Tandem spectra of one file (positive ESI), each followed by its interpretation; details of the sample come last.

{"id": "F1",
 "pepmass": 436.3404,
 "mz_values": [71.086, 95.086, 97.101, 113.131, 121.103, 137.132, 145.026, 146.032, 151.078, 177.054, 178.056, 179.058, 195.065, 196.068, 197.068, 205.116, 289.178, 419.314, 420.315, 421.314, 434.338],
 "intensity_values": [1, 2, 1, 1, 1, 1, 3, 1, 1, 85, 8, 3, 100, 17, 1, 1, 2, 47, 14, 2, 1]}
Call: Tentatively hexadecyl (E)-3-(4-hydroxy-3-methoxyphenyl)prop-2-enoate, CCCCCCCCCCCCCCCCOC(=O)C=Cc1ccc(O)c(OC)c1 or a related isomer (C26H42O4, [M+NH4]+). Likely class: Cinnamic acids and derivatives. Estimated probability 0.50. Eluted at 829 s.
Peaks: 419.314: C26H43O4+ (loss of NH3) | 195.065: C10H11O4+ | 177.054: C10H9O3+
Candidates for C26H42O4 [M+NH4]+, with the chance of each: 0.50 hexadecyl (E)-3-(4-hydroxy-3-methoxyphenyl)prop-2-enoate, CCCCCCCCCCCCCCCCOC(=O)C=Cc1ccc(O)c(OC)c1 | 0.04 3-(4-hexadecoxy-3-methoxyphenyl)prop-2-enoic acid, CCCCCCCCCCCCCCCCOc1ccc(C=CC(=O)O)cc1OC | 0.46 none of these

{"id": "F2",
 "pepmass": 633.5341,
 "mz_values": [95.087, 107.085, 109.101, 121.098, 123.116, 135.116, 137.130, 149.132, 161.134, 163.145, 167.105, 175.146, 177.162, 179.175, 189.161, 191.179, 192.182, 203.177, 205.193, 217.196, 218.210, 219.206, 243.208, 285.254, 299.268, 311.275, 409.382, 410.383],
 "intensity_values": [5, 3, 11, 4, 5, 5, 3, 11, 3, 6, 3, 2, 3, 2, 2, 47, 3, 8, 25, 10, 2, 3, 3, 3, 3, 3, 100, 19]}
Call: Ranked ion formulas (unconfirmed): C42H69N2O2+, score 0.19. Eluted at 838 s.

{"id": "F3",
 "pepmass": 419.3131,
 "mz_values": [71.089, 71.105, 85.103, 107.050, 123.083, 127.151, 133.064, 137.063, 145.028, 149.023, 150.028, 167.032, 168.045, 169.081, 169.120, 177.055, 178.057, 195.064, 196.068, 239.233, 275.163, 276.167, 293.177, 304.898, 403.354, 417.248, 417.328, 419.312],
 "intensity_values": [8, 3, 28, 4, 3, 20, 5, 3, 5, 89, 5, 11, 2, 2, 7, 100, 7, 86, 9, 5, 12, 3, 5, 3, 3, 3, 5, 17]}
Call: Likely formula C26H42O4 ([M+H]+, ion C26H43O4+). Estimated probability 0.88. Eluted at 830 s.
Peaks: 419.312: C26H43O4+ (precursor) | 293.177: C17H25O4+ | 275.163: C17H23O3+ | 195.064: C10H11O4+ | 177.055: C10H9O3+ | 167.032: C8H7O4+ | 149.023: C8H5O3+ | 145.028: C9H5O2+ | 133.064: C9H9O+ | 85.103: C6H13+

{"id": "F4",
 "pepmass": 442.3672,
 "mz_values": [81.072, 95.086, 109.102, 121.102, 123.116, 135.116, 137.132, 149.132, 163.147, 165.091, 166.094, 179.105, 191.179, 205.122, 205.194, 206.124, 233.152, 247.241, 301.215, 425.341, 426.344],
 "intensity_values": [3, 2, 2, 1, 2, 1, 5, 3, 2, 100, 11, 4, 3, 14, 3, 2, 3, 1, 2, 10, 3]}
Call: Tentatively alpha-Tocotrienol, CC(C)=CCCC(C)=CCCC(C)=CCCC1(C)CCc2c(C)c(O)c(C)c(C)c2O1 or a related isomer (C29H44O2, [M+NH4]+). Likely class: Prenol lipids. Estimated probability 0.52. Eluted at 833 s.
Peaks: 425.341: C29H45O2+ (loss of NH3) | 205.122: C13H17O2+ | 165.091: C10H13O2+ | 137.132: C10H17+
Candidates for C29H44O2 [M+NH4]+, with the chance of each: 0.48 alpha-Tocotrienol, CC(C)=CCCC(C)=CCCC(C)=CCCC1(C)CCc2c(C)c(O)c(C)c(C)c2O1 | 0.03 COc1cc2c(c(C)c1C)OC(C)(CCC=C(C)CCC=C(C)CCC=C(C)C)CC2 | 0.49 none of these

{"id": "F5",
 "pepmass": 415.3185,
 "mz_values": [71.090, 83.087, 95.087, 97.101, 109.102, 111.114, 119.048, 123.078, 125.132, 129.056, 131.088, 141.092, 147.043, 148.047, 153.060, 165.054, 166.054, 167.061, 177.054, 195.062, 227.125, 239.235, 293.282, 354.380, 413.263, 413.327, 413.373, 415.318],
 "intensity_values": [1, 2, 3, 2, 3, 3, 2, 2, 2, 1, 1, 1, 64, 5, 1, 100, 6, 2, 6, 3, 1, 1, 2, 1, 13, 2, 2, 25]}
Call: Best ion formula, uncertain: C27H43O3+. A better scan would help confirm this. Estimated probability 0.78. Eluted at 816 s.
Peaks: 415.318: C27H43O3+ (precursor) | 177.054: C10H9O3+ | 165.054: C9H9O3+ | 147.043: C9H7O2+

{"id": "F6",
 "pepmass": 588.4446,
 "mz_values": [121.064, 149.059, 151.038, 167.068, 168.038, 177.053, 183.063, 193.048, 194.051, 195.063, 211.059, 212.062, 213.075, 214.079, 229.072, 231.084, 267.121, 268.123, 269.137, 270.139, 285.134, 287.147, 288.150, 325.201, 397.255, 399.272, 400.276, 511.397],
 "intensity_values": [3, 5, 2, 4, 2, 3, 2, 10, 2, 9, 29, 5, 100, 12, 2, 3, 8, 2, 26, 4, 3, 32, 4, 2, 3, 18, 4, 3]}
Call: Likely formula C32H58O8 ([M+NH4]+, ion C32H62NO8+). Estimated probability 0.77. Eluted at 839 s.
Peaks: 399.272: C22H39O6+ | 287.147: C14H23O6+ | 269.137: C14H21O5+ | 267.121: C14H19O5+ | 213.075: C10H13O5+ | 211.059: C10H11O5+ | 195.063: C10H11O4+ | 193.048: C10H9O4+ | 167.068: C9H11O3+ | 149.059: C9H9O2+
Candidates for C32H58O8 [M+NH4]+, with the chance of each: 0.29 tris(2-ethylhexyl) 2-acetyloxypropane-1,2,3-tricarboxylate, CCCCC(CC)COC(=O)CC(CC(=O)OCC(CC)CCCC)(OC(C)=O)C(=O)OCC(CC)CCCC | 0.71 none of these

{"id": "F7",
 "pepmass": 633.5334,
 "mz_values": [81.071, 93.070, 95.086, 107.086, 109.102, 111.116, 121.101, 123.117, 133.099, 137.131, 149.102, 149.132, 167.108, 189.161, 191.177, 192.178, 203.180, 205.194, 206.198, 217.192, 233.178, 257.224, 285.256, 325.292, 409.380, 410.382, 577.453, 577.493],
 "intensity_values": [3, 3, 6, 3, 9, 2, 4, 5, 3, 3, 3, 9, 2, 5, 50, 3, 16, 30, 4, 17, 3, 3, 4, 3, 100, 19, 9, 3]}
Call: Small ions: 109.102 C8H13+. Ranked ion formulas (unconfirmed): C42H69N2O2+, score 0.16. Eluted at 818 s.

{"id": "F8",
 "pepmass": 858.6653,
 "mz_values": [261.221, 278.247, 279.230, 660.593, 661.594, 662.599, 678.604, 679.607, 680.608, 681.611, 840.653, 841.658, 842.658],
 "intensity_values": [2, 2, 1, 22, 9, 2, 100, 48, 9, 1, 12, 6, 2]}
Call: Probably HexCer 42:2;O5, C48H91NO11, as [M+H]+. Estimated probability 0.88. Eluted at 845 s.
Peaks: 840.653: C48H90NO10+ (loss of H2O) | 678.604: C42H80NO5+ | 660.593: C42H78NO4+

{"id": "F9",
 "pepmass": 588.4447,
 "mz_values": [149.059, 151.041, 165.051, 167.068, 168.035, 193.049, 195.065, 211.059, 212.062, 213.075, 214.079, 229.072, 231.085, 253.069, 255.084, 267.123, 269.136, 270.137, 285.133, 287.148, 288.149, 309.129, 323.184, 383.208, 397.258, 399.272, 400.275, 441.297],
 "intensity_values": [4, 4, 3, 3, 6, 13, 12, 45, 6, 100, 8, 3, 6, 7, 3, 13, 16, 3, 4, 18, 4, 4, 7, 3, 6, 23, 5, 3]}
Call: Likely formula C32H58O8 ([M+NH4]+, ion C32H62NO8+). Estimated probability 0.77. Eluted at 843 s.
Peaks: 399.272: C22H39O6+ | 323.184: C18H27O5+ | 287.148: C14H23O6+ | 285.133: C14H21O6+ | 269.136: C14H21O5+ | 267.123: C14H19O5+ | 253.069: C12H13O6+ | 231.085: C10H15O6+ | 213.075: C10H13O5+ | 211.059: C10H11O5+ | 195.065: C10H11O4+ | 193.049: C10H9O4+
Candidates for C32H58O8 [M+NH4]+, with the chance of each: 0.29 tris(2-ethylhexyl) 2-acetyloxypropane-1,2,3-tricarboxylate, CCCCC(CC)COC(=O)CC(CC(=O)OCC(CC)CCCC)(OC(C)=O)C(=O)OCC(CC)CCCC | 0.71 none of these

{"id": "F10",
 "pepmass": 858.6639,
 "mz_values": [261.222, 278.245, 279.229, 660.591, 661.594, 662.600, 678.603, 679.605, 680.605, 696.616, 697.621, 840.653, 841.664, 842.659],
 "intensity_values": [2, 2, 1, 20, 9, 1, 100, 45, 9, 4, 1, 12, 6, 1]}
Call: Probably HexCer 42:2;O5, C48H91NO11, as [M+H]+. Estimated probability 0.88. Eluted at 835 s.
Peaks: 840.653: C48H90NO10+ (loss of H2O) | 678.603: C42H80NO5+ | 660.591: C42H78NO4+

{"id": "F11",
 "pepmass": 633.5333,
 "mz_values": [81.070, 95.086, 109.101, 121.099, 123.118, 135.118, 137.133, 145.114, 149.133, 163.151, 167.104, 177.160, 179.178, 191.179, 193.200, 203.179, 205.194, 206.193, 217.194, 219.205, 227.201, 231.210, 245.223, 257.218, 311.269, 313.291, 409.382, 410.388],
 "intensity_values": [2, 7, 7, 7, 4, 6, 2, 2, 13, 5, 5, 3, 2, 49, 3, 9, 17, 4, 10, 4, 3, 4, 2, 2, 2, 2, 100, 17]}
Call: Small ions: 135.118 C10H15+, 95.086 C7H11+. Ranked ion formulas (unconfirmed): C42H69N2O2+, score 0.27. Eluted at 844 s.

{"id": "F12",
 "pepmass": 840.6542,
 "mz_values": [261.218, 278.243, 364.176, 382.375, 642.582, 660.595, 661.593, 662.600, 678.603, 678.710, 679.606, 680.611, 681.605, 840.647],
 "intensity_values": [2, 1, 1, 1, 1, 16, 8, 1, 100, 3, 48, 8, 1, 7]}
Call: Probably HexCer 42:3;O4, C48H89NO10, as [M+H]+. Estimated probability 0.81. Eluted at 846 s.
Peaks: 840.647: C48H90NO10+ (precursor) | 678.603: C42H80NO5+ | 660.595: C42H78NO4+

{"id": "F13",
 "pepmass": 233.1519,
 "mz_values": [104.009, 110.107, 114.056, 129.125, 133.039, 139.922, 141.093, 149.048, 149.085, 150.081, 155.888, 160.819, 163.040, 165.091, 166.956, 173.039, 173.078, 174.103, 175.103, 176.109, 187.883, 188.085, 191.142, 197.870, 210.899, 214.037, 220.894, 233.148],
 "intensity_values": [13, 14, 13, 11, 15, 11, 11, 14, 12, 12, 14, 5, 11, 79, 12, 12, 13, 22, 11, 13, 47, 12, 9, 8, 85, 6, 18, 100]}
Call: Losses from the precursor: C2H2O to 191.142, C5H8 to 165.091. Small ions: 141.093 C8H13O2+, 114.056 C5H8NO2+. Eluted at 838 s.

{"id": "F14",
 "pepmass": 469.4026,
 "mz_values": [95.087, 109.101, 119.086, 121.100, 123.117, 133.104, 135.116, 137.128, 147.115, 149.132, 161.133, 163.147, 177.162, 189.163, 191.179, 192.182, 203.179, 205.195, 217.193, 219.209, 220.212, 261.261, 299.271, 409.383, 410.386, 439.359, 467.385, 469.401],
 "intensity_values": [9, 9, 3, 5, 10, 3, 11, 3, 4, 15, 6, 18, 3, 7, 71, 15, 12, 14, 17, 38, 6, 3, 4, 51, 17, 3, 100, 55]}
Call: Likely formula C32H52O2 ([M+H]+, ion C32H53O2+). Likely class: Prenol lipids. Estimated probability 0.72. Eluted at 826 s.
Peaks: 469.401: C32H53O2+ (precursor) | 409.383: C30H49+ (loss of C2H4O2) | 219.209: C16H27+ | 217.193: C16H25+ | 205.195: C15H25+ | 203.179: C15H23+ | 191.179: C14H23+ | 189.163: C14H21+ | 163.147: C12H19+ | 161.133: C12H17+ | 149.132: C11H17+ | 135.116: C10H15+ | 123.117: C9H15+ | 121.100: C9H13+ | 109.101: C8H13+
Candidates for C32H52O2 [M+H]+, with the chance of each: 0.05 beta-amyrin acetate, CC(=O)OC1CCC2(C)C(CCC3(C)C2CC=C2C4CC(C)(C)CCC4(C)CCC23C)C1(C)C | 0.05 CC(=O)OC1CCC2(C)C(CCC3(C)C2CC=C2C4C(C)C(C)CCC4(C)CCC23C)C1(C)C | 0.90 none of these

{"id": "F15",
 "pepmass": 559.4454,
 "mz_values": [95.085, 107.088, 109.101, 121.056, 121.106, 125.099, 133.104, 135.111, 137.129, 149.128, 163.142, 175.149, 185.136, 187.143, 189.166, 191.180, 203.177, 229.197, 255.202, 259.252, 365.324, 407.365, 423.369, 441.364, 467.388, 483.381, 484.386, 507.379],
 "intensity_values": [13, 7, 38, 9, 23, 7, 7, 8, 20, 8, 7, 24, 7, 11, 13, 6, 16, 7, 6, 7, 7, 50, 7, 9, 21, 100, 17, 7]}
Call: Best ion formula, uncertain: C34H59N2O4+. Another ion of the same compound would help confirm this. Estimated probability 0.61. Eluted at 808 s.
Peaks: 483.381: C32H51O3+ (loss of C2H8N2O) | 441.364: C25H49N2O4+ | 229.197: C17H25+ | 191.180: C14H23+ | 189.166: C14H21+ | 187.143: C9H19N2O2+ | 175.149: C13H19+ | 163.142: C7H19N2O2+ | 149.128: C6H17N2O2+ | 135.111: C5H15N2O2+ | 109.101: C8H13+ | 95.085: C7H11+

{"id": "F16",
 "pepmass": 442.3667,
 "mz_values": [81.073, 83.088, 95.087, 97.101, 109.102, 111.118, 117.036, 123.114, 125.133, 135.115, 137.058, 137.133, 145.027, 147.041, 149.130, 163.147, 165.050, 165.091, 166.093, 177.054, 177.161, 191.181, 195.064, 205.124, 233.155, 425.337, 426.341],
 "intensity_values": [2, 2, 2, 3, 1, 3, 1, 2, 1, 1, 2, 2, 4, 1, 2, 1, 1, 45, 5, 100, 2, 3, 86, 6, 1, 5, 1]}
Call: Ion formula C29H48NO2+; adduct and structure open. A better scan would help confirm this. Much of the strong signal is not assigned to this ion. Eluted at 839 s.

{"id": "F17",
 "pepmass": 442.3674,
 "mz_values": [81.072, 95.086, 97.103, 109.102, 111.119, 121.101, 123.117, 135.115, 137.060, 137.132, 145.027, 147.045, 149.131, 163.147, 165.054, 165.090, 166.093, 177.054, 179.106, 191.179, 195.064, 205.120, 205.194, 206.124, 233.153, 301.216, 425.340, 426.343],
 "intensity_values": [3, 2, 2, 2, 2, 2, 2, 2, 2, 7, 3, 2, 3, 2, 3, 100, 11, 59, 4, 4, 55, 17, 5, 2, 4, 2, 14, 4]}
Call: Tentatively alpha-Tocotrienol, CC(C)=CCCC(C)=CCCC(C)=CCCC1(C)CCc2c(C)c(O)c(C)c(C)c2O1 or a related isomer (C29H44O2, [M+NH4]+). Estimated probability 0.51. Eluted at 838 s.
Peaks: 425.340: C29H45O2+ (loss of NH3) | 233.153: C15H21O2+ | 205.194: C15H25+ | 205.120: C13H17O2+ | 165.090: C10H13O2+ | 137.132: C10H17+
Candidates for C29H44O2 [M+NH4]+, with the chance of each: 0.45 alpha-Tocotrienol, CC(C)=CCCC(C)=CCCC(C)=CCCC1(C)CCc2c(C)c(O)c(C)c(C)c2O1 | 0.03 COc1cc2c(c(C)c1C)OC(C)(CCC=C(C)CCC=C(C)CCC=C(C)C)CC2 | 0.52 none of these

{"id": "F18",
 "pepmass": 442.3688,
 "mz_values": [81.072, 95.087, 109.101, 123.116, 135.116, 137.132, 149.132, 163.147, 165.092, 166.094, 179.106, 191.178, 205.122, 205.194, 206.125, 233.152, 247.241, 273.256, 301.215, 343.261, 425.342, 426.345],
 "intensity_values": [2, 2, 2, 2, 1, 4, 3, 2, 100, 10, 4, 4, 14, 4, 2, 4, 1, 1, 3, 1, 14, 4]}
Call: Tentatively alpha-Tocotrienol, CC(C)=CCCC(C)=CCCC(C)=CCCC1(C)CCc2c(C)c(O)c(C)c(C)c2O1 or a related isomer (C29H44O2, [M+NH4]+). Likely class: Prenol lipids. Estimated probability 0.52. Eluted at 834 s.
Peaks: 425.342: C29H45O2+ (loss of NH3) | 205.122: C13H17O2+ | 165.092: C10H13O2+ | 137.132: C10H17+
Candidates for C29H44O2 [M+NH4]+, with the chance of each: 0.48 alpha-Tocotrienol, CC(C)=CCCC(C)=CCCC(C)=CCCC1(C)CCc2c(C)c(O)c(C)c(C)c2O1 | 0.03 COc1cc2c(c(C)c1C)OC(C)(CCC=C(C)CCC=C(C)CCC=C(C)C)CC2 | 0.49 none of these

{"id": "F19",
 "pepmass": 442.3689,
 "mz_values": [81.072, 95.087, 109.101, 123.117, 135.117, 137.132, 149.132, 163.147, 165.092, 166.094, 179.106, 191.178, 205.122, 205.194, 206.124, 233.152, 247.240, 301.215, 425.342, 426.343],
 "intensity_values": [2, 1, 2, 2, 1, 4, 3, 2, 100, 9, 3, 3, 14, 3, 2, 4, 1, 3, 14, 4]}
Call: Tentatively alpha-Tocotrienol, CC(C)=CCCC(C)=CCCC(C)=CCCC1(C)CCc2c(C)c(O)c(C)c(C)c2O1 or a related isomer (C29H44O2, [M+NH4]+). Estimated probability 0.52. Eluted at 836 s.
Peaks: 425.342: C29H45O2+ (loss of NH3) | 205.122: C13H17O2+ | 165.092: C10H13O2+ | 137.132: C10H17+
Candidates for C29H44O2 [M+NH4]+, with the chance of each: 0.48 alpha-Tocotrienol, CC(C)=CCCC(C)=CCCC(C)=CCCC1(C)CCc2c(C)c(O)c(C)c(C)c2O1 | 0.03 COc1cc2c(c(C)c1C)OC(C)(CCC=C(C)CCC=C(C)CCC=C(C)C)CC2 | 0.49 none of these

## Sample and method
Sample origin: Euphorbia milii
Instrument: Maxis II q-TOF
Preparation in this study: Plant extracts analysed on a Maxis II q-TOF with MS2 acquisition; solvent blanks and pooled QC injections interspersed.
Material: stem
Study: Various plant parts
